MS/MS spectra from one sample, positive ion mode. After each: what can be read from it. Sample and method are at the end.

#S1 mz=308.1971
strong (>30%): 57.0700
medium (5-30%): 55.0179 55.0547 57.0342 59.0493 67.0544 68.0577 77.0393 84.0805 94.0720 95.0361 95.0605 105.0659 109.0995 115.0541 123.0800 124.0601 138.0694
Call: C16H26N3O3+; most likely C16H25N3O3 as [M+H]+. No structure assigned. This scan alone may not settle the call. (p = 0.72). Observed at 2.0 min.
Fragment ions: 123.0800 = C8H11O+ | 115.0541 = C9H7+ | 105.0659 = C3H9N2O2+ | 95.0605 = C5H7N2+ | 84.0805 = C5H10N+ | 77.0393 = C6H5+ | 67.0544 = C5H7+ | 59.0493 = C3H7O+ | 57.0700 = C4H9+ | 57.0342 = C3H5O+ | 55.0547 = C4H7+ | 55.0179 = C3H3O+

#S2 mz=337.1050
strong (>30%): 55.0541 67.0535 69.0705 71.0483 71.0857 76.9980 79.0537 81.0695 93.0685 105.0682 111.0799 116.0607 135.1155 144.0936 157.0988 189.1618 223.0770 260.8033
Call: Ion formula probably C18H18NaO5+. This scan alone may not settle the call. Observed at 1.8 min.

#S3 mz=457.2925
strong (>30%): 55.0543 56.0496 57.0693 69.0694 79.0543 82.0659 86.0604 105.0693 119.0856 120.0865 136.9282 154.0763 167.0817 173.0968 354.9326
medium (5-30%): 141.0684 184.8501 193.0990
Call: Fragments with one fitting formula: 119.0856 C9H11+, 105.0693 C8H9+, 86.0604 C4H8NO+, 82.0659 C5H8N+, 79.0543 C6H7+, 69.0694 C5H9+, 57.0693 C4H9+, 56.0496 C3H6N+, 55.0543 C4H7+. Observed at 1.9 min.

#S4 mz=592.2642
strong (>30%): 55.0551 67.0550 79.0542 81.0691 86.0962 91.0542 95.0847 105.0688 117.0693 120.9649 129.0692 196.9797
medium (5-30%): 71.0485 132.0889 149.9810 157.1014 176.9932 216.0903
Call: A weak lead: LPS 22:6, C28H44NO9P, [M+Na]+. Another ion of the same compound would help confirm this. (p = 0.53). Observed at 1.9 min.
Fragment ions: 176.9932 = C3H7NaO5P+ | 157.1014 = C12H13+ | 129.0692 = C10H9+ | 117.0693 = C9H9+ | 95.0847 = C7H11+ | 91.0542 = C7H7+ | 86.0962 = C5H12N+ | 81.0691 = C6H9+ | 79.0542 = C6H7+ | 71.0485 = C4H7O+ | 67.0550 = C5H7+ | 55.0551 = C4H7+

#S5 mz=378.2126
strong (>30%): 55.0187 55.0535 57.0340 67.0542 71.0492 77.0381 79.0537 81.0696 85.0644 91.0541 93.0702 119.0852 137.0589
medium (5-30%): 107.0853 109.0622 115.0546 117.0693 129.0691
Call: Ion formula probably C17H32NO8+. This scan alone may not settle the call. (p = 0.70). Observed at 1.8 min.
Fragment ions: 137.0589 = C8H9O2+ | 129.0691 = C10H9+ | 119.0852 = C9H11+ | 117.0693 = C9H9+ | 115.0546 = C9H7+ | 107.0853 = C8H11+ | 93.0702 = C7H9+ | 91.0541 = C7H7+ | 85.0644 = C5H9O+ | 81.0696 = C6H9+ | 79.0537 = C6H7+ | 77.0381 = C6H5+ | 71.0492 = C4H7O+ | 67.0542 = C5H7+ | 57.0340 = C3H5O+ | 55.0535 = C4H7+ | 55.0187 = C3H3O+
Possible structures for C17H28O8 [M+NH4]+ (probability): C(OCC(COCC1CO1)(COCC1CO1)COCC1CO1)C1CO1 (10%) | none of these (90%)

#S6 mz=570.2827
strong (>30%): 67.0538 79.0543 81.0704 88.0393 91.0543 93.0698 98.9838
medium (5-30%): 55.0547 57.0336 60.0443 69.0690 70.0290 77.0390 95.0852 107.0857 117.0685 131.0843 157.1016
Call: A weak lead: LPS 22:6, C28H44NO9P, [M+H]+. (p = 0.50). Observed at 2.0 min.
Fragment ions: 157.1016 = C12H13+ | 107.0857 = C8H11+ | 98.9838 = H4O4P+ | 95.0852 = C7H11+ | 93.0698 = C7H9+ | 91.0543 = C7H7+ | 88.0393 = C3H6NO2+ | 81.0704 = C6H9+ | 79.0543 = C6H7+ | 77.0390 = C6H5+ | 70.0290 = C3H4NO+ | 69.0690 = C5H9+ | 67.0538 = C5H7+ | 60.0443 = C2H6NO+ | 57.0336 = C3H5O+ | 55.0547 = C4H7+

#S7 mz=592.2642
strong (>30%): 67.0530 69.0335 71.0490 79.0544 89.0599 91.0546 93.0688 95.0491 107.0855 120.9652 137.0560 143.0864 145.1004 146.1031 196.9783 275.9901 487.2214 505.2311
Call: The ion is C28H44NNaO9P+. Likely class: Glycerophospholipids. Another ion of the same compound would help confirm this. (p = 0.98). Observed at 2.0 min.
Fragment ions: 505.2311 = C25H39NaO7P+ (loss of C3H5NO2) | 145.1004 = C11H13+ | 143.0864 = C11H11+ | 107.0855 = C8H11+ | 95.0491 = C6H7O+ | 91.0546 = C7H7+ | 89.0599 = C4H9O2+ | 79.0544 = C6H7+ | 71.0490 = C4H7O+ | 69.0335 = C4H5O+

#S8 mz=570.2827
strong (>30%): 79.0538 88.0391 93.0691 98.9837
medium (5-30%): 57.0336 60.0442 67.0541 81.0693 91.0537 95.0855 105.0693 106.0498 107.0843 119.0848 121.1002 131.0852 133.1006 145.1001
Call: A weak lead: LPS 22:6, C28H44NO9P, [M+H]+. (p = 0.57). Observed at 1.9 min.
Fragment ions: 145.1001 = C11H13+ | 133.1006 = C10H13+ | 131.0852 = C10H11+ | 121.1002 = C9H13+ | 119.0848 = C9H11+ | 106.0498 = C3H8NO3+ | 105.0693 = C8H9+ | 98.9837 = H4O4P+ | 95.0855 = C7H11+ | 93.0691 = C7H9+ | 91.0537 = C7H7+ | 88.0391 = C3H6NO2+ | 81.0693 = C6H9+ | 79.0538 = C6H7+ | 67.0541 = C5H7+ | 60.0442 = C2H6NO+ | 57.0336 = C3H5O+

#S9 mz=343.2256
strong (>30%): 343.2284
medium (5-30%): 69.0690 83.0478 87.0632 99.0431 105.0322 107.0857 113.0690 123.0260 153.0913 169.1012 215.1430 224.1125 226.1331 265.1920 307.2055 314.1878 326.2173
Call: The ion is C22H31O3+. This scan alone may not settle the call. Observed at 1.8 min.

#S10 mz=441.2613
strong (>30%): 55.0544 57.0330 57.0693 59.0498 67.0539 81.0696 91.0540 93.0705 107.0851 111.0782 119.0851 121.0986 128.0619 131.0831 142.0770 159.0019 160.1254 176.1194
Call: Fragments with one fitting formula: 119.0851 C9H11+, 107.0851 C8H11+, 93.0705 C7H9+, 91.0540 C7H7+, 81.0696 C6H9+, 67.0539 C5H7+, 59.0498 C3H7O+, 57.0693 C4H9+, 57.0330 C3H5O+, 55.0544 C4H7+. Observed at 2.1 min.

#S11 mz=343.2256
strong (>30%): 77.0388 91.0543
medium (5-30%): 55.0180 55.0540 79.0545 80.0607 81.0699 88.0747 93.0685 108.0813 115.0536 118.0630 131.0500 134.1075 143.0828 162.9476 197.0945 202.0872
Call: The ion is C22H31O3+. This scan alone may not settle the call. (p = 0.95). Observed at 1.8 min.
Fragment ions: 131.0500 = C9H7O+ | 115.0536 = C9H7+ | 91.0543 = C7H7+ | 81.0699 = C6H9+ | 79.0545 = C6H7+ | 77.0388 = C6H5+ | 55.0540 = C4H7+ | 55.0180 = C3H3O+
Possible structures for C22H30O3 [M+H]+ (probability): siccanin, Cc1cc(O)c2c(c1)OC1(C)CCC3C(C)(C)CCCC34COC2C14 (22%) | CC(C)=CCCC(C)=CC(=O)CC(C)=CCc1cc(O)cc(C)c1O (9%) | Daurichromene d, CC(=CCCC(C)=CCCC1(C)C=Cc2c(O)cc(C)cc2O1)CO (4%) | none of these (65%)

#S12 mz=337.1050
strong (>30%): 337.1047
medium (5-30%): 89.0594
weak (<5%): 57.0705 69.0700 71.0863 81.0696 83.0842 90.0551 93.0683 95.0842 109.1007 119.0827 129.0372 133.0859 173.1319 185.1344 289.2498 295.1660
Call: Fragments with one fitting formula: 133.0859 C6H13O3+, 109.1007 C8H13+, 90.0551 C3H8NO2+, 89.0594 C4H9O2+, 81.0696 C6H9+, 71.0863 C5H11+, 69.0700 C5H9+, 57.0705 C4H9+. Observed at 1.8 min.

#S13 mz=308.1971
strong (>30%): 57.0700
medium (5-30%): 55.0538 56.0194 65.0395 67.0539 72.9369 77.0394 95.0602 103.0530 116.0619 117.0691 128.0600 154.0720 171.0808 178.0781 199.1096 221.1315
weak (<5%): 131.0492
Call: Ion formula probably C16H26N3O3+. (p = 0.59). Observed at 2.1 min.
Fragment ions: 178.0781 = C14H10+• | 131.0492 = C9H7O+ | 117.0691 = C9H9+ | 95.0602 = C5H7N2+ | 77.0394 = C6H5+ | 67.0539 = C5H7+ | 65.0395 = C5H5+ | 57.0700 = C4H9+ | 55.0538 = C4H7+

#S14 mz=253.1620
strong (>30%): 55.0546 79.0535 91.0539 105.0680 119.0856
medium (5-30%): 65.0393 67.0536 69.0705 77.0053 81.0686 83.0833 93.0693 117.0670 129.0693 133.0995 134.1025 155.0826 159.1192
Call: Fragments with one fitting formula: 119.0856 C9H11+, 93.0693 C7H9+, 91.0539 C7H7+, 79.0535 C6H7+, 69.0705 C5H9+, 67.0536 C5H7+, 65.0393 C5H5+, 55.0546 C4H7+. Observed at 1.7 min.

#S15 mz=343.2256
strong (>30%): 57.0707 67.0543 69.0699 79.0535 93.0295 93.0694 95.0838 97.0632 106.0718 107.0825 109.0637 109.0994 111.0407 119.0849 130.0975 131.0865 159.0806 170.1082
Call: Ion formula probably C22H31O3+. Observed at 1.8 min.

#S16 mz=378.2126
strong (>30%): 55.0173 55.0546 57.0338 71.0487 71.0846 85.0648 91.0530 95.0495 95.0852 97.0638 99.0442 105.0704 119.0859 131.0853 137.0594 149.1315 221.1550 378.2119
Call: Ion formula probably C17H32NO8+. This scan alone may not settle the call. (p = 0.87). Observed at 1.8 min.
Fragment ions: 378.2119 = C17H32NO8+ precursor | 149.1315 = C11H17+ | 137.0594 = C8H9O2+ | 131.0853 = C10H11+ | 119.0859 = C9H11+ | 105.0704 = C8H9+ | 99.0442 = C5H7O2+ | 97.0638 = C6H9O+ | 95.0852 = C7H11+ | 95.0495 = C6H7O+ | 85.0648 = C5H9O+ | 71.0846 = C5H11+ | 71.0487 = C4H7O+ | 57.0338 = C3H5O+ | 55.0546 = C4H7+ | 55.0173 = C3H3O+

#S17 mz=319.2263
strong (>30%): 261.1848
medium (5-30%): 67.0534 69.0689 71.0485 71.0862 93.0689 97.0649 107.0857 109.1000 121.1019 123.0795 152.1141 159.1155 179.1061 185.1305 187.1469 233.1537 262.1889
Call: C20H31O3+; most likely C20H30O3 as [M+H]+. No structure assigned. (p = 0.76). Observed at 1.8 min.
Fragment ions: 261.1848 = C17H25O2+ (loss of C3H6O) | 233.1537 = C15H21O2+ (loss of C5H10O) | 179.1061 = C11H15O2+ | 123.0795 = C8H11O+ | 121.1019 = C9H13+ | 107.0857 = C8H11+ | 97.0649 = C6H9O+ | 93.0689 = C7H9+ | 71.0862 = C5H11+ | 71.0485 = C4H7O+ | 69.0689 = C5H9+ | 67.0534 = C5H7+
Possible structures for C20H30O3 [M+H]+ (probability): C=C1CCC2C(C)(CO)CCCC2(C)C1CCC1=CCOC1=O (7%) | CC1(C)OCC2(C)C(CCC3(C)C4=CC(=O)CCC4CCC32)O1 (4%) | none of these (89%)

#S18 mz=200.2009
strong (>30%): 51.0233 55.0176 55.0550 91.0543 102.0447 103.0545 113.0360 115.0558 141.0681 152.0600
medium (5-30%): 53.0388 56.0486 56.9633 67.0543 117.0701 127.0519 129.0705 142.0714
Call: Ion formula probably C12H26NO+. Observed at 2.0 min.

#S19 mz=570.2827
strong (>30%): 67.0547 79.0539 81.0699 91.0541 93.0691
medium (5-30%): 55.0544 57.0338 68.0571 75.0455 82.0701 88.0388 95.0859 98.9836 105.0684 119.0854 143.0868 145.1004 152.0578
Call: C28H45NO9P+; most likely C28H44NO9P as [M+H]+. No structure assigned. This scan alone may not settle the call. (p = 0.84). Observed at 1.7 min.
Fragment ions: 145.1004 = C11H13+ | 119.0854 = C9H11+ | 98.9836 = H4O4P+ | 95.0859 = C7H11+ | 93.0691 = C7H9+ | 91.0541 = C7H7+ | 88.0388 = C3H6NO2+ | 81.0699 = C6H9+ | 79.0539 = C6H7+ | 67.0547 = C5H7+ | 57.0338 = C3H5O+ | 55.0544 = C4H7+

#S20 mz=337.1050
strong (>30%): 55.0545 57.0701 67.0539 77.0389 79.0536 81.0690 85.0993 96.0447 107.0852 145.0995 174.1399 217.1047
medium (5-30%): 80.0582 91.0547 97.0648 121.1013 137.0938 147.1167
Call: Ion formula probably C18H18NaO5+. (p = 0.81). Observed at 1.7 min.
Fragment ions: 147.1167 = C11H15+ | 121.1013 = C9H13+ | 107.0852 = C8H11+ | 97.0648 = C6H9O+ | 91.0547 = C7H7+ | 81.0690 = C6H9+ | 79.0536 = C6H7+ | 77.0389 = C6H5+ | 67.0539 = C5H7+ | 57.0701 = C4H9+ | 55.0545 = C4H7+

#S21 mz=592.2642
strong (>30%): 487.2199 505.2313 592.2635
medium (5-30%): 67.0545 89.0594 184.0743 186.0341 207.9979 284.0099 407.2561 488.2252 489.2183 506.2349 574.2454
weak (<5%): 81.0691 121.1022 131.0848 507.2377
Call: Ion formula probably C28H44NNaO9P+. Observed at 1.9 min.

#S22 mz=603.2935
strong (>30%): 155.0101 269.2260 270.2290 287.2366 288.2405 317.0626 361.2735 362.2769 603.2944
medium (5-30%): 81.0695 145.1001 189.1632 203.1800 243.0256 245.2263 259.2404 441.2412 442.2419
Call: Ion formula probably C29H48O11P+. (p = 0.73). Observed at 1.9 min.
Fragment ions: 603.2944 = C29H48O11P+ precursor | 441.2412 = C23H38O6P+ | 361.2735 = C23H37O3+ | 317.0626 = C9H18O10P+ | 287.2366 = C20H31O+ | 269.2260 = C20H29+ | 259.2404 = C19H31+ | 245.2263 = C18H29+ | 243.0256 = C6H12O8P+ | 203.1800 = C15H23+ | 189.1632 = C14H21+ | 155.0101 = C3H8O5P+ | 145.1001 = C11H13+ | 81.0695 = C6H9+

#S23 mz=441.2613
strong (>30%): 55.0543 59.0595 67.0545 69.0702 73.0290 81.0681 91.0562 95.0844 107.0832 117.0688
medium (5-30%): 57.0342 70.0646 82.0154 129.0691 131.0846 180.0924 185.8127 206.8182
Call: Fragments with one fitting formula: 131.0846 C10H11+, 129.0691 C10H9+, 73.0290 C3H5O2+, 70.0646 C4H8N+, 69.0702 C5H9+, 67.0545 C5H7+, 59.0595 C2H7N2+, 57.0342 C3H5O+, 55.0543 C4H7+. Observed at 2.1 min.

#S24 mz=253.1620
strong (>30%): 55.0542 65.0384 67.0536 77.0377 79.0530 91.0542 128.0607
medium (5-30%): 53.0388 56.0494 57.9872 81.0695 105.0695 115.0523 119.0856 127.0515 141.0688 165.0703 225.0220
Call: Fragments with one fitting formula: 119.0856 C9H11+, 105.0695 C8H9+, 91.0542 C7H7+, 81.0695 C6H9+, 77.0377 C6H5+, 67.0536 C5H7+, 65.0384 C5H5+, 56.0494 C3H6N+, 55.0542 C4H7+, 53.0388 C4H5+. Observed at 1.7 min.

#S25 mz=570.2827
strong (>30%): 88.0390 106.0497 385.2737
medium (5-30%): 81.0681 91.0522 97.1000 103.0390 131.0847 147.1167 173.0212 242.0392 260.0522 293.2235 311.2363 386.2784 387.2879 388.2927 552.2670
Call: A weak lead: LPS 22:6, C28H44NO9P, [M+H]+. (p = 0.68). Observed at 2.1 min.
Fragment ions: 387.2879 = C25H39O3+ | 385.2737 = C25H37O3+ | 311.2363 = C22H31O+ | 293.2235 = C15H34O3P+ | 260.0522 = C6H15NO8P+ | 173.0212 = C3H10O6P+ | 147.1167 = C11H15+ | 131.0847 = C10H11+ | 106.0497 = C3H8NO3+ | 103.0390 = C4H7O3+ | 88.0390 = C3H6NO2+

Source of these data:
Organism or sample type: Tunicata
Acquired on: 6545 Q-TOF LC/MS
Preparation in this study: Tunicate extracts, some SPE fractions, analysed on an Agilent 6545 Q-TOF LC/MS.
Method: Agilent 6545 Q-TOF LC/MS
Material: tunicate
Title: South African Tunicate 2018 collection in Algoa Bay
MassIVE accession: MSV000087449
